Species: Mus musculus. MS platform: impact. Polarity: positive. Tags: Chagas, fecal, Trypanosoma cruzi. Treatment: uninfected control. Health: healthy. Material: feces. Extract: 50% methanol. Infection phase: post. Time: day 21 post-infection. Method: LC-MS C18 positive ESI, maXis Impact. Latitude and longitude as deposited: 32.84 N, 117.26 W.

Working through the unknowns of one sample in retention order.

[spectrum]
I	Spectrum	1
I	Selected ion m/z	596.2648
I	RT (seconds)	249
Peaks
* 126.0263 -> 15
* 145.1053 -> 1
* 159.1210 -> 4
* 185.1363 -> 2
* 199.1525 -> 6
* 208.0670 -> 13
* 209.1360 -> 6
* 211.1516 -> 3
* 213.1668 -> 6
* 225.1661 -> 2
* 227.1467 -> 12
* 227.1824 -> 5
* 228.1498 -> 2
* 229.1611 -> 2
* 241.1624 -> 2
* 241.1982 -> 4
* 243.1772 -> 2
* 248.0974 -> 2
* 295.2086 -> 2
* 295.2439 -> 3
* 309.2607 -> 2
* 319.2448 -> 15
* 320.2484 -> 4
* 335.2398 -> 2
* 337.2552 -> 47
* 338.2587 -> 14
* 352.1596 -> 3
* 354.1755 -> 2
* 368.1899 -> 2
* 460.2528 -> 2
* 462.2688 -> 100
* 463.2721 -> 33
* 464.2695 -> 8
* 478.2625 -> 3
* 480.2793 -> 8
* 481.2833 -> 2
Tentatively 3-Sulfocholyltaurine, CC(CCC(=O)NCCS(=O)(=O)O)C1CCC2C3C(O)CC4CC(OS(=O)(=O)O)CCC4(C)C3CC(O)C12C or a related isomer (C26H45NO10S2, [M+H]+). Likely class: Steroids and steroid derivatives.
Possible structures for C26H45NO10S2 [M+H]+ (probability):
  40% 3-Sulfocholyltaurine, CC(CCC(=O)NCCS(=O)(=O)O)C1CCC2C3C(O)CC4CC(OS(=O)(=O)O)CCC4(C)C3CC(O)C12C
  13% CC(CCC(=O)NCCS(=O)(=O)O)C1CCC2C3C(OS(=O)(=O)O)CC4CC(O)CCC4(C)C3CC(O)C12C
  6% CC(CCC(=O)NCCS(=O)(=O)O)C1CCC2C3C(OS(=O)(=O)O)C(O)C4CC(O)CCC4(C)C3CCC12C
  41% something else

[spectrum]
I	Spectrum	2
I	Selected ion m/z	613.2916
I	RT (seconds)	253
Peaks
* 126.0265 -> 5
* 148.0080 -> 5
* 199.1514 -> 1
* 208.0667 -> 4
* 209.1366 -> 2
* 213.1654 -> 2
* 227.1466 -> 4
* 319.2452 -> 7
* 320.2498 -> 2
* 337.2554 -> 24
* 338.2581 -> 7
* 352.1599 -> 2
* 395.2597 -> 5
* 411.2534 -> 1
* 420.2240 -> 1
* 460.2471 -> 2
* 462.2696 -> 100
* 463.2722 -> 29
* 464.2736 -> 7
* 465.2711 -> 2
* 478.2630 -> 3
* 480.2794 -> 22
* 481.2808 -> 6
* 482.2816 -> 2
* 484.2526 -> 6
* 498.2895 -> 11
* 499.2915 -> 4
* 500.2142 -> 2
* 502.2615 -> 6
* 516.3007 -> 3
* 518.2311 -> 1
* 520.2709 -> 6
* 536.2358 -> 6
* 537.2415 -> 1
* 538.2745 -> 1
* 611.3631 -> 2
C26H49N2O10S2+; most likely C26H45NO10S2 as [M+NH4]+. No structure assigned.
Possible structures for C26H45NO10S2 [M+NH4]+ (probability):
  42% 3-Sulfocholyltaurine, CC(CCC(=O)NCCS(=O)(=O)O)C1CCC2C3C(O)CC4CC(OS(=O)(=O)O)CCC4(C)C3CC(O)C12C
  6% CC(CCC(=O)NCCS(=O)(=O)O)C1CCC2C3C(OS(=O)(=O)O)CC4CC(O)CCC4(C)C3CC(O)C12C
  52% something else

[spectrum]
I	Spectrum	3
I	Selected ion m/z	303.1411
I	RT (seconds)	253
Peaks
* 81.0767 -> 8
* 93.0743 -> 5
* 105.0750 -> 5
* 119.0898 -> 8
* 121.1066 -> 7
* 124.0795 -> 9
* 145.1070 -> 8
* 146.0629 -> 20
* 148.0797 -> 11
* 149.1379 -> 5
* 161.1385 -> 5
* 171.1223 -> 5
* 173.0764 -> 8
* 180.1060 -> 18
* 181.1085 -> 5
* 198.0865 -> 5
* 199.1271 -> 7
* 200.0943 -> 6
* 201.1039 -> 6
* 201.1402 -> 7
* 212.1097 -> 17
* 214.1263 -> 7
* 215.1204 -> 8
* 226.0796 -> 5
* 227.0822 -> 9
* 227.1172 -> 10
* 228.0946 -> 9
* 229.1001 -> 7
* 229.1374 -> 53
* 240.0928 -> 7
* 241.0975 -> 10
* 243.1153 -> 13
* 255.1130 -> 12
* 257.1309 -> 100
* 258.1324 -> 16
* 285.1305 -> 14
Neutral losses: H2O to 285.1305. Tentative composition C13H23N2O4S+. This scan alone may not settle the call.

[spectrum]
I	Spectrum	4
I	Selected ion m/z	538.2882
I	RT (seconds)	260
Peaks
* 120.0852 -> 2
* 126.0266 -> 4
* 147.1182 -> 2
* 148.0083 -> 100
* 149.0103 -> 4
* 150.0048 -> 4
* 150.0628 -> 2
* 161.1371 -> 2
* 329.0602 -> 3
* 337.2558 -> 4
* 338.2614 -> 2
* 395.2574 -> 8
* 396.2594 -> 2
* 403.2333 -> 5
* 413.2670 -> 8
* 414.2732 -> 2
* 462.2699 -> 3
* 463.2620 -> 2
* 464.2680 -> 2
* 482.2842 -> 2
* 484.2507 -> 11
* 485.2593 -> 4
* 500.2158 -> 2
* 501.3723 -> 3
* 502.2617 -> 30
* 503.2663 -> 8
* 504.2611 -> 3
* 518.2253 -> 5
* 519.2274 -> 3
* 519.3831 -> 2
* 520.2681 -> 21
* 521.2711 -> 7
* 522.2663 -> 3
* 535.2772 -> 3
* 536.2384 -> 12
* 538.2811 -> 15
C26H45NNaO7S+; most likely C26H45NO7S as [M+Na]+. No structure assigned. Likely class: Steroids and steroid derivatives.
Possible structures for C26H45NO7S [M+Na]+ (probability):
  30% taurohyocholic acid, CC(CCC(=O)NCCS(=O)(=O)O)C1CCC2C3C(O)C(O)C4CC(O)CCC4(C)C3CCC12C
  4% CC(CCC(=O)NCCS(=O)(=O)O)C1CCC2C3C(O)CC4CC(O)CCC4(C)C3C(O)CC12C
  4% CC(CCC(=O)NCCS(=O)(=O)O)C1CCC2C3CC(O)C4CC(O)CCC4(C)C3CC(O)C12C
  62% something else

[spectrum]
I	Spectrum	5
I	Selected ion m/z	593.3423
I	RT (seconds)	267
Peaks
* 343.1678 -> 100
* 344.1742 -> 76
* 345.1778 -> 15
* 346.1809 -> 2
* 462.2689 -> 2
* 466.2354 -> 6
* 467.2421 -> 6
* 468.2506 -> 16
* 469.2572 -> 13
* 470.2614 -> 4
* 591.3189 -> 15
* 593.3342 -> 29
C33H45N4O6+; most likely C33H44N4O6 as [M+H]+. No structure assigned. Likely class: Tetrapyrroles and derivatives. This scan alone may not settle the call.
Possible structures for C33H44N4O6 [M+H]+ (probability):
  10% CCC1=C(C)C(=O)NC1CC1=NC(=Cc2[nH]c(CC3NC(=O)C(CC)C3C)c(C)c2CCC(=O)O)C(CCC(=O)O)=C1C (in silico)
  3% CCC=C(C)C(Cc1[nH]c(C=C2N=C(CC3NC(=O)C(C)=C3CC)C(C)=C2CCC(=O)O)c(CCC(=O)O)c1C)NC=O
  87% something else

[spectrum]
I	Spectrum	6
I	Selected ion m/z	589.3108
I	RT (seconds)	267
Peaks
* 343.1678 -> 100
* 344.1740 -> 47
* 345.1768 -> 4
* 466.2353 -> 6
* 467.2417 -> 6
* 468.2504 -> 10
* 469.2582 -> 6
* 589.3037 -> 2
C33H41N4O6+; most likely C33H40N4O6 as [M+H]+. No structure assigned. This scan alone may not settle the call.
Possible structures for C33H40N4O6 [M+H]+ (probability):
  42% C=CC1=C(C)C(CC2=NC(=Cc3[nH]c(CC4NC(=O)C(C)=C4CC)c(C)c3CCC(=O)O)C(CCC(=O)O)=C2C)NC1=O
  58% something else

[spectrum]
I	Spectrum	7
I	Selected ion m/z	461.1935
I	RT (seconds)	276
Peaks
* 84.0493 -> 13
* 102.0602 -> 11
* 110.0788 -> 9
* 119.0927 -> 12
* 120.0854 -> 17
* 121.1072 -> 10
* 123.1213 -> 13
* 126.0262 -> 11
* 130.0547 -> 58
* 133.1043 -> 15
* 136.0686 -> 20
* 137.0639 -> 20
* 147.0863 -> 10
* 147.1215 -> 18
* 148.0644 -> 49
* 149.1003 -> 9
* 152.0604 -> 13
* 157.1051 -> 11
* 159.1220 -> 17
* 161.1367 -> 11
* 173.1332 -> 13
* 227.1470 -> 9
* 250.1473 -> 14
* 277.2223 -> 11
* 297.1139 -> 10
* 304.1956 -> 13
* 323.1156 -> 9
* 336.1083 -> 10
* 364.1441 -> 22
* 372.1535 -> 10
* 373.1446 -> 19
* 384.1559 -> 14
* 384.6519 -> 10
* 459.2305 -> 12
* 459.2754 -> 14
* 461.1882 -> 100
No confident formula. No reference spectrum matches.

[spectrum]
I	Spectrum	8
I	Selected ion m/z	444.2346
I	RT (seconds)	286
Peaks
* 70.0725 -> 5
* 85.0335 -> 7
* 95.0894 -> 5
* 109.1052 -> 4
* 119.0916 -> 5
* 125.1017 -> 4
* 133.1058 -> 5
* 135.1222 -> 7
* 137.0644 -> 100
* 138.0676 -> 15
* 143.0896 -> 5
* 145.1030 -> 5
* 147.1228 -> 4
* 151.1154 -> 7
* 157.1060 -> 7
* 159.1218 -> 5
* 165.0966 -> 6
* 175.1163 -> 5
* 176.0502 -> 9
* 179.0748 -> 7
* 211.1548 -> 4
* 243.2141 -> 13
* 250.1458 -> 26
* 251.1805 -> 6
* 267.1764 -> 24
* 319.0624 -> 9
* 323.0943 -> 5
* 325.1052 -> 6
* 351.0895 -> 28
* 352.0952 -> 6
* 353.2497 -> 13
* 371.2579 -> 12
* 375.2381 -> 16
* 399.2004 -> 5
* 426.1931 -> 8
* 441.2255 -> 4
By mass alone: 145.1030 C11H13+. Tentative formulas, best first: C24H34N3O3S+ 0.10. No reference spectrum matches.

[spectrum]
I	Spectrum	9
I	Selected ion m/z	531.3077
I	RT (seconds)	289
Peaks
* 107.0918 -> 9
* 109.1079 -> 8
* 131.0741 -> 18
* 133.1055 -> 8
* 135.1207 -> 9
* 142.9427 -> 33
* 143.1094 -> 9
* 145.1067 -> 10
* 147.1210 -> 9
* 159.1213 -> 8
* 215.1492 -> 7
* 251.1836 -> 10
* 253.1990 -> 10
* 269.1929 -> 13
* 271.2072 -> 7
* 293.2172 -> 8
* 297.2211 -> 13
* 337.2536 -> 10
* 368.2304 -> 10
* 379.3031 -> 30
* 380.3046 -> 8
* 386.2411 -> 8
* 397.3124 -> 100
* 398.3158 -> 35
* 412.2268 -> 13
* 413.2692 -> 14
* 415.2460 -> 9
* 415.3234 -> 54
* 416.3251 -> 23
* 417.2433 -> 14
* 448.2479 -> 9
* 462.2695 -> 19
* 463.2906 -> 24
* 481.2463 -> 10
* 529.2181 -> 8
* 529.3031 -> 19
Tentative composition C27H48O8P+. This scan alone may not settle the call.

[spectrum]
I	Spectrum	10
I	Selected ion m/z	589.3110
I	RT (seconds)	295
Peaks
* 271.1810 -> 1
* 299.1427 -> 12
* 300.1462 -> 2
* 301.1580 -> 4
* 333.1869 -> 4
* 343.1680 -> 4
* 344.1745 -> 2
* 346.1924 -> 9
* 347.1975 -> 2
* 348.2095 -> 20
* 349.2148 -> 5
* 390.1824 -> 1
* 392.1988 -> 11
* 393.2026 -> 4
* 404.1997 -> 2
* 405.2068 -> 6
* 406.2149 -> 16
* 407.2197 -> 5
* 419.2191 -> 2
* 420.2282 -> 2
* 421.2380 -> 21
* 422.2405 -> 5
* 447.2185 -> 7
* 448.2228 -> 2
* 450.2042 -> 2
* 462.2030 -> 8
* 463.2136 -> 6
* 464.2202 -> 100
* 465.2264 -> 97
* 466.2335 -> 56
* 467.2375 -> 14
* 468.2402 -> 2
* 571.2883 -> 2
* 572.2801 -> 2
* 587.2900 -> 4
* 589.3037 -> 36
C33H41N4O6+; most likely C33H40N4O6 as [M+H]+. No structure assigned. Likely class: Tetrapyrroles and derivatives.
Possible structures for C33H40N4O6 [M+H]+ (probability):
  13% CC=C1C(=CC2=NC(=Cc3[nH]c(CC4NC(=O)C(CC)=C4C)c(C)c3CCC(=O)O)C(CCC(=O)O)=C2C)NC(=O)C1C (in silico)
  87% something else

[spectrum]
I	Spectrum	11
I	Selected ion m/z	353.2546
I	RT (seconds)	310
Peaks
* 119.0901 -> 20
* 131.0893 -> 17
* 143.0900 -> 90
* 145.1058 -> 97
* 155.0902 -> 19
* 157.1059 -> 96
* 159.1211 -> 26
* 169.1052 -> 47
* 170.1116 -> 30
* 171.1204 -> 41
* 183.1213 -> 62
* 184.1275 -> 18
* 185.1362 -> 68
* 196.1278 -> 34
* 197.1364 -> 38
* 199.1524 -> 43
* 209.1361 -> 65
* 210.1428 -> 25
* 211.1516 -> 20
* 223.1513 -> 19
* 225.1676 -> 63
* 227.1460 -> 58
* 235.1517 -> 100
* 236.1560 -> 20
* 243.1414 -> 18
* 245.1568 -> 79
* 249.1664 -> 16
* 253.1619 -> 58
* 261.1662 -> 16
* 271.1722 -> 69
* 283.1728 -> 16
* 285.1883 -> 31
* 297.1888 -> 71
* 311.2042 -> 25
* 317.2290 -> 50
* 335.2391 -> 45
Tentative formulas, best first: C21H37O2S+ 0.38. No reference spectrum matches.

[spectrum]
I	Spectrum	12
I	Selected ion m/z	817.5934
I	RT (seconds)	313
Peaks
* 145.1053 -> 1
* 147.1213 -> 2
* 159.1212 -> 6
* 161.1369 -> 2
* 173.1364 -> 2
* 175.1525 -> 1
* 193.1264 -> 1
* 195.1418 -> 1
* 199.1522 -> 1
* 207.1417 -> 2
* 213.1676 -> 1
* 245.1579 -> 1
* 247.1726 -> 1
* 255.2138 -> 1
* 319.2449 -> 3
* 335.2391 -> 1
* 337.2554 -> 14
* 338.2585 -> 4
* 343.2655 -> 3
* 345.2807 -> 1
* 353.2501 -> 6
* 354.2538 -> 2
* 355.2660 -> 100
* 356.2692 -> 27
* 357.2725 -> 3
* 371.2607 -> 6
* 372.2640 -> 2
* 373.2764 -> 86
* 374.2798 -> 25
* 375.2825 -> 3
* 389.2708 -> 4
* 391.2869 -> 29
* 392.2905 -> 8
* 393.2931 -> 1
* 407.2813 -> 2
Tentative composition C48H81O10+. This scan alone may not settle the call.
Possible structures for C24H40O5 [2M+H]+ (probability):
  30% Muricholic acid, CC(CCC(=O)O)C1CCC2C3C(O)C(O)C4CC(O)CCC4(C)C3CCC12C
  5% CC(CCC(=O)O)C1CCC2C3C(O)CC4CC(O)CCC4(C)C3C(O)CC12C
  65% something else

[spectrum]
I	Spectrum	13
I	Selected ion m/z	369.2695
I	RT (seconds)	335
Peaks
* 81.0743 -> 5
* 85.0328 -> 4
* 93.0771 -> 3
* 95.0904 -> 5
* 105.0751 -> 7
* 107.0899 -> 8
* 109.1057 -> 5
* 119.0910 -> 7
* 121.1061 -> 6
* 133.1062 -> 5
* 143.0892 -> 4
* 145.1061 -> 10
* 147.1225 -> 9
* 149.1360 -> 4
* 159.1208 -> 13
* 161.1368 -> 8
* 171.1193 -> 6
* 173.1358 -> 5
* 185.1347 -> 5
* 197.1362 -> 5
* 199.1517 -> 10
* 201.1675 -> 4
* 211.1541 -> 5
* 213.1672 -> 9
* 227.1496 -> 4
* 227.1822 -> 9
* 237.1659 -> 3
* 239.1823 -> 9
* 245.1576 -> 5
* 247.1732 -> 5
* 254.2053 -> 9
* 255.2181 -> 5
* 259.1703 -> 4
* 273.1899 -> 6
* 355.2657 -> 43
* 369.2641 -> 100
Tentative formulas, best first: C19H37N4OS+ 0.12. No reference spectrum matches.

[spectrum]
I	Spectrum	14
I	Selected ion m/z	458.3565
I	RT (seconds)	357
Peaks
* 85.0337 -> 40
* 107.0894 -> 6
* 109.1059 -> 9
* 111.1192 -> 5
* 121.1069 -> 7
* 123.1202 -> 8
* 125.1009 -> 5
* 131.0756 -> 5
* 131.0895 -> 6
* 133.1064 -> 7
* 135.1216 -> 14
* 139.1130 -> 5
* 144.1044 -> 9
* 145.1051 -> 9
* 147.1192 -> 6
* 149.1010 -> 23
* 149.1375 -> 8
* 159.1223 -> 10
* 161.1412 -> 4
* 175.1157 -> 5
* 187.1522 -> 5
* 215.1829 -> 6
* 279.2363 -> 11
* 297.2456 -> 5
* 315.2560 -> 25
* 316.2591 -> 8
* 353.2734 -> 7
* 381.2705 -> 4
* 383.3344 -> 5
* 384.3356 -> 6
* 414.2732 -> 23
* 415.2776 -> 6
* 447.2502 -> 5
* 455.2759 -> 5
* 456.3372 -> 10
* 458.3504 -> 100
By mass alone: 161.1412 C6H17N4O+. No confident formula. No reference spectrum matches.

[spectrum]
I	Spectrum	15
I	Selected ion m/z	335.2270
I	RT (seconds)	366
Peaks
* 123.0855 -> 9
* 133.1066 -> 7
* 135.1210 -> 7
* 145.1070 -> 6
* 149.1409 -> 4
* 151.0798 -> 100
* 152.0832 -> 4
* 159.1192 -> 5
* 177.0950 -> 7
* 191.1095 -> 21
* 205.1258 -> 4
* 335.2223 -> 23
Tentative formulas, best first: C17H35O4S+ 0.38. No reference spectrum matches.

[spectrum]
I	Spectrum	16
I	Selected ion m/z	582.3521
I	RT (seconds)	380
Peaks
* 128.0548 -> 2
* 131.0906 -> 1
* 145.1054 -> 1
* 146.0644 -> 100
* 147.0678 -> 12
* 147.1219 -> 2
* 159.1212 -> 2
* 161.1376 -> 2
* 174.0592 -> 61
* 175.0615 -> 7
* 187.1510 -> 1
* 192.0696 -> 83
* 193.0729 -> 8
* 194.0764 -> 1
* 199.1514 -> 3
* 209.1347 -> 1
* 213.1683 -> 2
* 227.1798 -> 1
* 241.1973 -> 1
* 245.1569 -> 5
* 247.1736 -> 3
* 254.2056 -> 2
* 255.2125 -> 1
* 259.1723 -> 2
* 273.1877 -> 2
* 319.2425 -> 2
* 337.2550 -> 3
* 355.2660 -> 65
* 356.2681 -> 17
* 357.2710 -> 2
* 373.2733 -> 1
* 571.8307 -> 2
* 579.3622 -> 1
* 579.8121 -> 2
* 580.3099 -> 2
Tentative composition C30H50N3O6S+. What was isolated is the M+2 isotope of that ion.
